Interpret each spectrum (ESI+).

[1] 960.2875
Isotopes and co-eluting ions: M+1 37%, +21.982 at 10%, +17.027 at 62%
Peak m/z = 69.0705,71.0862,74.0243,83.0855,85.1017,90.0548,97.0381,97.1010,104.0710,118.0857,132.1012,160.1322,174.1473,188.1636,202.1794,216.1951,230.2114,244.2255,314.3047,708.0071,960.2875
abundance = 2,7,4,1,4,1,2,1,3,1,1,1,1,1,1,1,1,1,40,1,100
By mass alone: 104.0710 C4H10NO2+, 85.1017 C6H13+, 74.0243 C2H4NO2+, 71.0862 C5H11+. Elutes at 856 s. Energy setting: 30.

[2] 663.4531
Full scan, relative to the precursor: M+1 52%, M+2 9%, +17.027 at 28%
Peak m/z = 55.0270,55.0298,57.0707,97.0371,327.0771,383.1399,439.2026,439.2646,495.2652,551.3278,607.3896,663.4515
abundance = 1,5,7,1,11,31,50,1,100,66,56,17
[M+H]+ of C42H63O4P, probably Tris(2,4-di-tert-butylphenyl)phosphate, CC(C)(C)c1ccc(OP(=O)(Oc2ccc(C(C)(C)C)cc2C(C)(C)C)Oc2ccc(C(C)(C)C)cc2C(C)(C)C)c(C(C)(C)C)c1. Elutes at 863 s. Energy setting: 30.

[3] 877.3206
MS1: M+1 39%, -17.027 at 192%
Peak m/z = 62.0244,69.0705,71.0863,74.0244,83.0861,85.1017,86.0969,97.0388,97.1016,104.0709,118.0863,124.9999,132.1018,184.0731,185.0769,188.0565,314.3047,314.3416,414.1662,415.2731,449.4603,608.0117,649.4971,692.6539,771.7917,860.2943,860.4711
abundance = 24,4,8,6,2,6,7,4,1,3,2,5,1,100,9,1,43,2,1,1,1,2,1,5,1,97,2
By mass alone: 86.0969 C5H12N+, 85.1017 C6H13+. Elutes at 867 s. Energy setting: 30.

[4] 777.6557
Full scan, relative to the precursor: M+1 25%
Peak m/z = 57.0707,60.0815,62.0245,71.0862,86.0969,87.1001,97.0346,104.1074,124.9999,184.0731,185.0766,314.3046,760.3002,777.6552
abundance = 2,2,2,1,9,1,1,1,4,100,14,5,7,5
[M+H]+ of PC O-36:0, C44H90NO7P. The selected precursor is its M+1 isotope peak. Estimated probability 0.93. Elutes at 887 s. Energy setting: 30.

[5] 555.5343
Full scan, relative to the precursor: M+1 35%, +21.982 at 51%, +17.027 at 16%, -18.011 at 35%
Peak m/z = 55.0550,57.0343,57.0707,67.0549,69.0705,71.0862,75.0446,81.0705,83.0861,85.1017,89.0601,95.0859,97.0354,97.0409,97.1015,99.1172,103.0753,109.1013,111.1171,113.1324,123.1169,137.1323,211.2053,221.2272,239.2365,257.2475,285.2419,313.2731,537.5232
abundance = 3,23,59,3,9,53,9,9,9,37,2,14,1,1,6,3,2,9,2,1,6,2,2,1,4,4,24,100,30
assignment = -,C3H5O+,C4H9+,-,C5H9+,C5H11+,C3H7O2+,C6H9+,C6H11+,C6H13+,-,C7H11+,-,-,C7H13+,-,-,C8H13+,-,-,C9H15+,-,-,-,-,-,-,-,-
The ion is C35H71O4+. Class: Glycerolipids. Estimated probability 1.00. Elutes at 884 s. Energy setting: 30.

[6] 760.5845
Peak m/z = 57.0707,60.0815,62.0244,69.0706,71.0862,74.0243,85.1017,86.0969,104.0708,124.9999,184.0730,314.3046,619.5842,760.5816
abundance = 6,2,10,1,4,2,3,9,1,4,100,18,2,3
assignment = C4H9+,-,CH4NO2+,-,C5H11+,-,-,C5H12N+,-,C2H6O4P+,C5H15NO4P+,-,-,precursor
C42H83NO8P+; most likely C42H82NO8P as [M+H]+. No structure assigned. Estimated probability 0.90. The spectrum may be mixed. Elutes at 867 s. Energy setting: 30.

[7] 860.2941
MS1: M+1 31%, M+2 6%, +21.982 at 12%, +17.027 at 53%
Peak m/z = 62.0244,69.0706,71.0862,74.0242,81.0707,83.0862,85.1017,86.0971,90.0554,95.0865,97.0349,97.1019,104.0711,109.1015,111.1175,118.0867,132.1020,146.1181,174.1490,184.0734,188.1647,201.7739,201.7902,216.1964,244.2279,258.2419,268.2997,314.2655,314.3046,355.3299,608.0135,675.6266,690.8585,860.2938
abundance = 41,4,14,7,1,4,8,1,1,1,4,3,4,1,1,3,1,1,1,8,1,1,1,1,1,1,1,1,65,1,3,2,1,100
By mass alone: 104.0711 C4H10NO2+, 85.1017 C6H13+, 83.0862 C6H11+, 74.0242 C2H4NO2+, 71.0862 C5H11+. Elutes at 876 s. Energy setting: 30.

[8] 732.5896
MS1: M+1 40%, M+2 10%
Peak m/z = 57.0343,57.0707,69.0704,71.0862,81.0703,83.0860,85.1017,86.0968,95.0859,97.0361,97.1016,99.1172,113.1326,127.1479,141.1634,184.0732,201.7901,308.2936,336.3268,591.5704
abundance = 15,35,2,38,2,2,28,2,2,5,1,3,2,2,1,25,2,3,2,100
assignment = C3H5O+,C4H9+,-,C5H11+,-,-,C6H13+,-,-,-,-,-,-,-,-,C5H15NO4P+,-,-,-,-
The ion is C41H83NO7P+. Class: Glycerophospholipids. Estimated probability 0.98. Elutes at 870 s. Energy setting: 30.

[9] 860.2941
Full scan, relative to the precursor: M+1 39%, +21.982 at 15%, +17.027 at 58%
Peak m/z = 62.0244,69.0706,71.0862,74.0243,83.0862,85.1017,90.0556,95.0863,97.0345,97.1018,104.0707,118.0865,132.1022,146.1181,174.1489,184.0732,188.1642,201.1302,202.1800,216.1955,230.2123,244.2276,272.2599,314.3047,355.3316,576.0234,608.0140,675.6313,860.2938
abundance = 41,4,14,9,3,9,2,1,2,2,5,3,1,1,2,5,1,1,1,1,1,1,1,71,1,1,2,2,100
By mass alone: 104.0707 C4H10NO2+, 85.1017 C6H13+, 74.0243 C2H4NO2+, 71.0862 C5H11+. Elutes at 866 s. Energy setting: 30.

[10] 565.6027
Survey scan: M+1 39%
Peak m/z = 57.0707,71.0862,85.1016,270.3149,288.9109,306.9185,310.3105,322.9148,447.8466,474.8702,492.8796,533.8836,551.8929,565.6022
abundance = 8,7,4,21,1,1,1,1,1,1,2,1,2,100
The ion is C37H77N2O+. Elutes at 894 s. Energy setting: 30.

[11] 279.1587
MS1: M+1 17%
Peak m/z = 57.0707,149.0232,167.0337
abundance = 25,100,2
assignment = C4H9+,C8H5O3+,-
C16H23O4+; most likely C16H22O4 as [M+H]+. No structure assigned. Class: Benzene and substituted derivatives. Estimated probability 1.00. Elutes at 885 s. Energy setting: 30.
Structure candidates for C16H22O4 [M+H]+, most likely first: Dibutyl phthalate, CCCCOC(=O)c1ccccc1C(=O)OCCCC: 0.30; Diisobutyl phthalate, CC(C)COC(=O)c1ccccc1C(=O)OCC(C)C: 0.11; something else: 0.59

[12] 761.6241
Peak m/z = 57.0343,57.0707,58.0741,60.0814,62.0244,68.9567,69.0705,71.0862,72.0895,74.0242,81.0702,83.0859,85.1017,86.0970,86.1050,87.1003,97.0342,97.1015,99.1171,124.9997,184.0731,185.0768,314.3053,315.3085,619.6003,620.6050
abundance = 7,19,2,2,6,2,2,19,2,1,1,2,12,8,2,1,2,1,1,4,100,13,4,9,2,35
The ion is C43H87NO7P+. Class: Glycerophospholipids. The selected precursor is its M+1 isotope peak. Estimated probability 0.96. The spectrum may be mixed. Elutes at 888 s. Energy setting: 30.

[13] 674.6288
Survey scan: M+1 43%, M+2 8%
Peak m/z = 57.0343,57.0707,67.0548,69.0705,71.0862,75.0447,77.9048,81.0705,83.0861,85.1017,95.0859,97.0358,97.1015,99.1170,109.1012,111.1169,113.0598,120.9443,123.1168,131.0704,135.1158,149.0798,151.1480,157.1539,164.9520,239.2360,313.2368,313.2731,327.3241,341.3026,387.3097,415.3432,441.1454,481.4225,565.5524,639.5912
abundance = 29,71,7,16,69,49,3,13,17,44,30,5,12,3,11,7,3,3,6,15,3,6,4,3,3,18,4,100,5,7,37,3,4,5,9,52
By mass alone: 131.0704 C6H11O3+, 123.1168 C9H15+, 111.1169 C8H15+, 109.1012 C8H13+, 97.1015 C7H13+, 95.0859 C7H11+, 85.1017 C6H13+, 83.0861 C6H11+, 81.0705 C6H9+, 75.0447 C3H7O2+, 69.0705 C5H9+, 67.0548 C5H7+. Elutes at 879 s. Energy setting: 30.

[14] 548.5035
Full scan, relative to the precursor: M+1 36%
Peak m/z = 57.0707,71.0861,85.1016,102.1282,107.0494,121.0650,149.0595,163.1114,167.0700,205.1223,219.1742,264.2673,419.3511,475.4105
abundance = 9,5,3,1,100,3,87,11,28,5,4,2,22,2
assignment = C4H9+,C5H11+,-,-,C7H7O+,-,C9H9O2+,C11H15O+,C9H11O3+,C13H17O2+,C15H23O+,-,-,-
Likely Irganox 1076, CCCCCCCCCCCCCCCCCCOC(=O)CCc1cc(C(C)(C)C)c(O)c(C(C)(C)C)c1 or a close isomer (C35H62O3, [M+NH4]+). Estimated probability 0.83. Elutes at 880 s. Energy setting: 30.
Structure candidates for C35H62O3 [M+NH4]+, most likely first: Irganox 1076, CCCCCCCCCCCCCCCCCCOC(=O)CCc1cc(C(C)(C)C)c(O)c(C(C)(C)C)c1: 0.83; something else: 0.17

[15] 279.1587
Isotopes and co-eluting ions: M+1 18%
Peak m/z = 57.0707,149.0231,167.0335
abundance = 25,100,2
assignment = C4H9+,C8H5O3+,-
C16H23O4+; most likely C16H22O4 as [M+H]+. No structure assigned. Class: Benzene and substituted derivatives. Estimated probability 1.00. Elutes at 862 s. Energy setting: 30.
Structure candidates for C16H22O4 [M+H]+, most likely first: Dibutyl phthalate, CCCCOC(=O)c1ccccc1C(=O)OCCCC: 0.30; Diisobutyl phthalate, CC(C)COC(=O)c1ccccc1C(=O)OCC(C)C: 0.11; something else: 0.59

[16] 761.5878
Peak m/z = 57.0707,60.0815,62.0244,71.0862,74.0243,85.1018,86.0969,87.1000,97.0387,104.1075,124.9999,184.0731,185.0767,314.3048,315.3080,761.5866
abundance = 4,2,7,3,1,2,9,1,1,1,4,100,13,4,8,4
Likely the lipid PC 34:1 (C42H82NO8P, [M+H]+). The selected precursor is its M+1 isotope peak. Estimated probability 0.87. Elutes at 872 s. Energy setting: 30.

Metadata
Organism: Mus musculus
MS platform: Thermo Q Exactive Plus Orbitrap
Study design: Mouse N2A cells lacking Piezo1 were transfected with an empty tdTomato vector (mock), TMEM120A or TMEM120B. Lipid profiles were compared to test whether TMEM120A changes cellular lipid content, which could explain its inhibition of PIEZO2 channels.
Sample: method: positive ionization, reversed phase lipidomics; material: Neuro2A cells; time: 48 hours after transfection; strain: N2A Piezo1 knockout cell line; chromatography: Reversed phase; Agilent InfinityLab Poroshell 120 EC-C18 (100 x 3mm,2.7um)
Project: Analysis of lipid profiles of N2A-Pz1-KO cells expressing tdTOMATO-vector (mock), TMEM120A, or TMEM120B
